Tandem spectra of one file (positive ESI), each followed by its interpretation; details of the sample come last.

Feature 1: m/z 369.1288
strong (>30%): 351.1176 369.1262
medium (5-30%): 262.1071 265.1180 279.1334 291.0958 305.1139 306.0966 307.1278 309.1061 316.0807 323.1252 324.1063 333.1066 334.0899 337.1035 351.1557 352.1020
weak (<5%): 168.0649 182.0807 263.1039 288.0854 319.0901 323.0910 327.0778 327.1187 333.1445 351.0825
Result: Ion formula probably C16H21N2O8+. This scan alone may not settle the call. Confidence 0.82. Retention 1.8 min.
Assigned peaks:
369.1262 C16H21N2O8+ (precursor)
352.1020 C16H18NO8+ (NH3 lost)
351.1176 C16H19N2O7+ (H2O lost)
334.0899 C16H16NO7+ (H2O + NH3 lost)
333.1066 C16H17N2O6+ (2 H2O lost)
324.1063 C15H18NO7+ (CH3NO lost)
316.0807 C16H14NO6+ (2 H2O + NH3 lost)
309.1061 C14H17N2O6+ (C2H4O2 lost)
307.1278 C15H19N2O5+ (CH2O3 lost)
306.0966 C15H16NO6+ (CH5NO2 lost)
291.0958 C14H15N2O5+ (C2H6O3 lost)
288.0854 C15H14NO5+ (CH7NO3 lost)
279.1334 C14H19N2O4+ (C2H2O4 lost)
265.1180 C13H17N2O4+
262.1071 C14H16NO4+
182.0807 C9H12NO3+
168.0649 C8H10NO3+

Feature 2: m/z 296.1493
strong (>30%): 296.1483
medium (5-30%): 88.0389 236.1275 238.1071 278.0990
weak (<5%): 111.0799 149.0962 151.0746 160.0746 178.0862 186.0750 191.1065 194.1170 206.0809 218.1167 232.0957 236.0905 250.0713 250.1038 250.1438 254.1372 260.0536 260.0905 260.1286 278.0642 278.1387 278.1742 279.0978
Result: Ion formula probably C15H22NO5+. Confidence 0.82. Retention 1.7 min.
Assigned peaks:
296.1483 C15H22NO5+ (precursor)
254.1372 C13H20NO4+ (C2H2O lost)
250.1438 C14H20NO3+ (CH2O2 lost)
238.1071 C12H16NO4+ (C3H6O lost)
236.1275 C13H18NO3+ (C2H4O2 lost)
236.0905 C12H14NO4+ (C3H8O lost)
232.0957 C13H14NO3+ (C2H8O2 lost)
218.1167 C13H16NO2+ (C2H6O3 lost)
206.0809 C11H12NO3+ (C4H10O2 lost)
194.1170 C11H16NO2+
191.1065 C12H15O2+
186.0750 C8H12NO4+
178.0862 C10H12NO2+
160.0746 C10H10NO+
151.0746 C9H11O2+
149.0962 C10H13O+
111.0799 C7H11O+
88.0389 C3H6NO2+

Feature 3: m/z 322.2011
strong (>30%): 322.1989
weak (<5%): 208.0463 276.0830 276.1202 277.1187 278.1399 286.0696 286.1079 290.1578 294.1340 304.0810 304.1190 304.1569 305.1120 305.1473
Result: Ion formula probably C18H28NO4+. This spectrum alone may not be enough to confirm it. Retention 2.0 min.

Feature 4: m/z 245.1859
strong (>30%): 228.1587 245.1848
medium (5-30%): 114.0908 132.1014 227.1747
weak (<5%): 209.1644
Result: [M+H]+ of C12H24N2O3, probably N-(6-aminohexanoyl)-6-aminohexanoic acid, NCCCCCC(=O)NCCCCCC(=O)O. Likely class: Fatty Acyls. Confidence 0.73. Retention 2.0 min.
Structure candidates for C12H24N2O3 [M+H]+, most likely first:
N-(6-aminohexanoyl)-6-aminohexanoic acid, NCCCCCC(=O)NCCCCCC(=O)O 0.73
none of these 0.27
Assigned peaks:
245.1848 C12H25N2O3+ (precursor)
228.1587 C12H22NO3+ (NH3 lost)
227.1747 C12H23N2O2+ (H2O lost)
132.1014 C6H14NO2+
114.0908 C6H12NO+

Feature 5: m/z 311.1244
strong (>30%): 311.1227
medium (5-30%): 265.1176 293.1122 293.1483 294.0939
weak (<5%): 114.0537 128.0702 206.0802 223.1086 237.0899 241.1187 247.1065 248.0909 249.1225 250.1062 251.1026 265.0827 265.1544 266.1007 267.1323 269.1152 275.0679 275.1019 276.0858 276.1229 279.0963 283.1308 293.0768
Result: Ion C14H19N2O6+, likely [M+H]+ of C14H18N2O6; structure open. Confidence 0.78. Retention 1.8 min.
Assigned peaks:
311.1227 C14H19N2O6+ (precursor)
293.1122 C14H17N2O5+ (H2O lost)
279.0963 C13H15N2O5+ (CH4O lost)
276.0858 C14H14NO5+ (H2O + NH3 lost)
275.1019 C14H15N2O4+ (2 H2O lost)
267.1323 C13H19N2O4+ (CO2 lost)
266.1007 C13H16NO5+ (CH3NO lost)
265.1176 C13H17N2O4+ (CH2O2 lost)
251.1026 C12H15N2O4+ (C2H4O2 lost)
250.1062 C13H16NO4+ (CH3NO2 lost)
249.1225 C13H17N2O3+ (CH2O3 lost)
248.0909 C13H14NO4+ (CH5NO2 lost)
247.1065 C13H15N2O3+ (CH2O2 + H2O lost)
206.0802 C11H12NO3+
128.0702 C6H10NO2+
114.0537 C5H8NO2+

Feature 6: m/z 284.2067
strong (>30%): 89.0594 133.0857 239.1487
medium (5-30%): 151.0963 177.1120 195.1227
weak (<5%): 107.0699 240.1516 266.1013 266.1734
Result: Tentatively 3,6,9,12,15-Pentaoxaheptadecan-1-ol, CCOCCOCCOCCOCCOCCO (C12H26O6, [M+NH4]+). Likely class: Organooxygen compounds. Confidence 0.55. Retention 2.1 min.
Structure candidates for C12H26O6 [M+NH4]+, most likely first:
3,6,9,12,15-Pentaoxaheptadecan-1-ol, CCOCCOCCOCCOCCOCCO 0.55
none of these 0.45
Assigned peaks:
239.1487 C10H23O6+ (C2H7N lost)
195.1227 C8H19O5+ (C4H11NO lost)
151.0963 C6H15O4+
133.0857 C6H13O3+
89.0594 C4H9O2+

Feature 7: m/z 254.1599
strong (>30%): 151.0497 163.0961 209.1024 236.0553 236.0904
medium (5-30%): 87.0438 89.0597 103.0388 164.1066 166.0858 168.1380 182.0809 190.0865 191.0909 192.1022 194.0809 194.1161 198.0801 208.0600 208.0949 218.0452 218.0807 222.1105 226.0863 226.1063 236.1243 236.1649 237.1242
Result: The ion is C10H24NO6+. This scan alone may not settle the call. Retention 1.6 min.

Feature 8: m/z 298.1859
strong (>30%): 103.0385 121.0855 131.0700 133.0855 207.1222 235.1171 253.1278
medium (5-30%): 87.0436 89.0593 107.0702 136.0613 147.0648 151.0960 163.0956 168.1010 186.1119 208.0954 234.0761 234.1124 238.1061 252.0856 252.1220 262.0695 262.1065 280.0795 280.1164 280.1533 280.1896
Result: Ion C12H28NO7+, likely [M+NH4]+ of C12H24O7; structure open. Confidence 0.80. Retention 2.2 min.
Structure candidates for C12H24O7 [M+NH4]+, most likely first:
CCOC(=O)COCCOCCOCCOCCO 0.26
none of these 0.74
Assigned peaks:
253.1278 C10H21O7+ (C2H7N lost)
235.1171 C10H19O6+ (C2H9NO lost)
207.1222 C9H19O5+ (C3H9NO2 lost)
186.1119 C9H16NO3+
168.1010 C9H14NO2+
163.0956 C7H15O4+
151.0960 C6H15O4+
147.0648 C6H11O4+
133.0855 C6H13O3+
131.0700 C6H11O3+
121.0855 C5H13O3+
107.0702 C4H11O3+
103.0385 C4H7O3+
89.0593 C4H9O2+
87.0436 C4H7O2+

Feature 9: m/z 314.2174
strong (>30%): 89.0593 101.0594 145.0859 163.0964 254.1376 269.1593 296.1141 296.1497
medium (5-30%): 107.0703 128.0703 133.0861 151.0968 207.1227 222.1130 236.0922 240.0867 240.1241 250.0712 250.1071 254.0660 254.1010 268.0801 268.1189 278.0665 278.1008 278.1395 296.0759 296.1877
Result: Ion C13H32NO7+, likely [M+NH4]+ of C13H28O7; structure open. Retention 1.8 min.

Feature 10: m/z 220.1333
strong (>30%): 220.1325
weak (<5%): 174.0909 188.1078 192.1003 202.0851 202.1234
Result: The ion is C13H18NO2+. This scan alone may not settle the call. Retention 1.8 min.

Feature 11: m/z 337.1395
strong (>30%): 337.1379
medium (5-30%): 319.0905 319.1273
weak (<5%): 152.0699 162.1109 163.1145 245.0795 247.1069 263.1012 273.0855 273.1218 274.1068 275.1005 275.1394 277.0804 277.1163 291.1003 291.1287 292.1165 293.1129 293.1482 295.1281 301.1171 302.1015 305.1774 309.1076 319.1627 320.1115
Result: Ion formula probably C16H21N2O6+. Confidence 0.85. Retention 1.7 min.
Assigned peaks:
337.1379 C16H21N2O6+ (precursor)
320.1115 C16H18NO6+ (NH3 lost)
319.1273 C16H19N2O5+ (H2O lost)
309.1076 C14H17N2O6+ (C2H4 lost)
302.1015 C16H16NO5+ (H2O + NH3 lost)
301.1171 C16H17N2O4+ (2 H2O lost)
295.1281 C14H19N2O5+ (C2H2O lost)
293.1482 C15H21N2O4+ (CO2 lost)
293.1129 C14H17N2O5+ (C2H4O lost)
292.1165 C15H18NO5+ (CH3NO lost)
277.1163 C14H17N2O4+ (C2H4O2 lost)
277.0804 C13H13N2O5+ (C3H8O lost)
274.1068 C15H16NO4+ (CH5NO2 lost)
273.1218 C15H17N2O3+ (CH2O2 + H2O lost)
273.0855 C14H13N2O4+ (C2H8O2 lost)
263.1012 C13H15N2O4+ (C3H6O2 lost)
247.1069 C13H15N2O3+ (C3H6O3 lost)
245.0795 C14H13O4+ (C2H8N2O2 lost)
152.0699 C8H10NO2+

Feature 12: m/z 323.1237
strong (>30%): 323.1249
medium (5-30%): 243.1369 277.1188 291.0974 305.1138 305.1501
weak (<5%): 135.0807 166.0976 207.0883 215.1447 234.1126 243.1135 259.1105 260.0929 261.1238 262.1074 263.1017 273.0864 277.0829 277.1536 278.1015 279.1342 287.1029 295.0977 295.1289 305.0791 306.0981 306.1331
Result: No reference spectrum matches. Ranked ion formulas (unconfirmed): C13H21ClN4NaO2+ (score 0.20, explains 74%). Precursor loses CH4O to 291.0974, 2 H2O to 287.1029, CO2 to 279.1342, CH3NO to 278.1015. Retention 2.0 min.

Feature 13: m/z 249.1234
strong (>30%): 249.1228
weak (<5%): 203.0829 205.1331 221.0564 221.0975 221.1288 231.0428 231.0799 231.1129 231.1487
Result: Ion C13H17N2O3+, likely [M+H]+ of C13H16N2O3; structure open. Retention 2.1 min.

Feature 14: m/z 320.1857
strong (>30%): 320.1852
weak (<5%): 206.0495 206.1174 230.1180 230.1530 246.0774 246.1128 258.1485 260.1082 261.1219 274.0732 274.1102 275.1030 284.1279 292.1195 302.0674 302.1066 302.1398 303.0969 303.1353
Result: Ion formula probably C18H26NO4+. This spectrum alone may not be enough to confirm it. Retention 1.9 min.

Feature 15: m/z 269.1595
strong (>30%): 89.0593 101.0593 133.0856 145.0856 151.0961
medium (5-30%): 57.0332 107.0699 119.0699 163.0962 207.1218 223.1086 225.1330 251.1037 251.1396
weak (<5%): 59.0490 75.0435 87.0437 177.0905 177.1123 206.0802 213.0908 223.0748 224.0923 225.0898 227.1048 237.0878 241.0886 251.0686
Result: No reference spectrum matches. Ranked ion formulas (unconfirmed): C11H25O7+ (score 0.75, explains 76%). The first would be C11H24O7 as [M+H]+. Under C11H25O7+: peaks explained: 225.1330 C9H21O6+, 207.1218 C9H19O5+, 163.0962 C7H15O4+, 151.0961 C6H15O4+, 145.0856 C7H13O3+, 133.0856 C6H13O3+, 119.0699 C5H11O3+, 107.0699 C4H11O3+, 101.0593 C5H9O2+, 89.0593 C4H9O2+, 57.0332 C3H5O+. Retention 1.8 min.

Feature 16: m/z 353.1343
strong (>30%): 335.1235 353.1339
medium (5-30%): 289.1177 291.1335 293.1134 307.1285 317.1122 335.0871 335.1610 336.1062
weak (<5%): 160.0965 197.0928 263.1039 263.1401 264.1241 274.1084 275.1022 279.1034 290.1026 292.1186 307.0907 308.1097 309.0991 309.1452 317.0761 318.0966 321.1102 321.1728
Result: Ion formula probably C16H21N2O7+. This spectrum alone may not be enough to confirm it. Confidence 0.60. Retention 2.0 min.
Assigned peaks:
353.1339 C16H21N2O7+ (precursor)
336.1062 C16H18NO7+ (NH3 lost)
335.1235 C16H19N2O6+ (H2O lost)
318.0966 C16H16NO6+ (H2O + NH3 lost)
317.1122 C16H17N2O5+ (2 H2O lost)
307.1285 C15H19N2O5+ (CH2O2 lost)
307.0907 C14H15N2O6+ (C2H6O lost)
291.1335 C15H19N2O4+ (CH2O3 lost)
289.1177 C15H17N2O4+ (CH2O2 + H2O lost)
275.1022 C14H15N2O4+ (C2H6O3 lost)
160.0965 C7H14NO3+

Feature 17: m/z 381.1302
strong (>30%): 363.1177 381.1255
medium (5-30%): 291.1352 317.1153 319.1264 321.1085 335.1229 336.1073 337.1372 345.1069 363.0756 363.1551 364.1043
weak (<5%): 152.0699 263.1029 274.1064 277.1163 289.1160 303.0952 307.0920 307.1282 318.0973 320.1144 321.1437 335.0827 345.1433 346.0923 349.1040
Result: Reads as metal adduct ion. Confidence 0.64. Retention 1.8 min.

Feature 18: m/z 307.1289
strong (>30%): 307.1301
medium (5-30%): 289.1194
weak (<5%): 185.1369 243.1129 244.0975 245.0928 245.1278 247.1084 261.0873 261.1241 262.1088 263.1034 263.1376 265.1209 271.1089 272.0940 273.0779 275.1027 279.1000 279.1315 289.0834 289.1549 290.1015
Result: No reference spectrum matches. No confident formula. Precursor loses NH3 to 290.1015, CH4O to 275.1027, CO2 to 263.1376. Retention 1.9 min.

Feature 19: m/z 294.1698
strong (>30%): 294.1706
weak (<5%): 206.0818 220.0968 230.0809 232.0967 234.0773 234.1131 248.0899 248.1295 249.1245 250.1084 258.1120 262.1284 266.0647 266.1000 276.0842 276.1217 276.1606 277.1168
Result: Reads as metal adduct ion. This scan alone may not settle the call. Confidence 0.70. Retention 2.0 min.

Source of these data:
Source given for the study: environmental samples
Acquired on: LTQ Orbitrap Elite
Study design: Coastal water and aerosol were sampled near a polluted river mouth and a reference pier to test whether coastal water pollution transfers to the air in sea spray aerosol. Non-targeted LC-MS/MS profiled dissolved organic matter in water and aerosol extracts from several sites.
Sample: extract: PPL solid-phase extraction; latitude and longitude as deposited: 32.87 N, 117.26 W; setting: surf zone; method: LC-MS/MS positive mode, LTQ Orbitrap Elite; material: seawater or river water
Study: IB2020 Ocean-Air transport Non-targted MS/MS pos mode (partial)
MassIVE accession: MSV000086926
